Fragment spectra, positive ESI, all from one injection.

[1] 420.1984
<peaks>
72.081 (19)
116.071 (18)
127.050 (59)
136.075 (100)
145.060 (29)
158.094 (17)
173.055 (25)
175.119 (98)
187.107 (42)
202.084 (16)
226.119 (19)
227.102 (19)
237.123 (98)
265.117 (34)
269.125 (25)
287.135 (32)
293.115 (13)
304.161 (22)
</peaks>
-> By mass alone: 173.055 C6H9N2O4+, 145.060 C5H9N2O3+, 136.075 C8H10NO+, 127.050 C5H7N2O2+, 72.081 C4H10N+. Commonly read as 136.075 (tyrosine immonium), though other structures fit. Elutes at 60 s.

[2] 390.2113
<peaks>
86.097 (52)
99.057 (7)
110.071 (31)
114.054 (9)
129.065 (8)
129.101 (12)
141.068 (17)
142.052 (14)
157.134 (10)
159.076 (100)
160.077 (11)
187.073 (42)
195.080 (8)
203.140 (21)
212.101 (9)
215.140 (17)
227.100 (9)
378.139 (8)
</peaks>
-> Tentative composition C17H29N5NaO4+. Another ion of the same compound would help confirm this. Estimated probability 0.64. Elutes at 55 s.
Peak formulas, by exact mass: 86.097 C5H12N+; 110.071 C5H8N3+; 129.065 C5H9N2O2+; 142.052 C9H6N2+•; 157.134 C8H17N2O+; 159.076 C6H11N2O3+; 187.073 C10H12NaO2+; 195.080 C14H11O+ (C3H18N5NaO3 lost); 203.140 C12H20NaO+ (C5H9N5O3 lost); 215.140 C13H20NaO+ (C4H9N5O3 lost); 227.100 C8H16N2NaO4+ (C9H13N3 lost)

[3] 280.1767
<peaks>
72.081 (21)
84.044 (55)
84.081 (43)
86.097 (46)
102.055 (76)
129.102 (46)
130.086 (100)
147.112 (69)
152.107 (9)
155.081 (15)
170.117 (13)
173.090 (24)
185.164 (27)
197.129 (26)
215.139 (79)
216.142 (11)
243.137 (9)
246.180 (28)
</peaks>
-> By mass alone: 147.112 C6H15N2O2+, 130.086 C6H12NO2+, 102.055 C4H8NO2+, 86.097 C5H12N+, 84.081 C5H10N+, 72.081 C4H10N+. Commonly read as 86.097 (leucine or isoleucine immonium), 84.081 (lysine or pipecolate immonium), though other structures fit. Elutes at 58 s.

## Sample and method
Organism: Mus musculus
Acquired on: impact
Method: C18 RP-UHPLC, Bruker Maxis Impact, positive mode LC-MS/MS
Keywords: GNPS, Metabolomics, mus musculus
Accession: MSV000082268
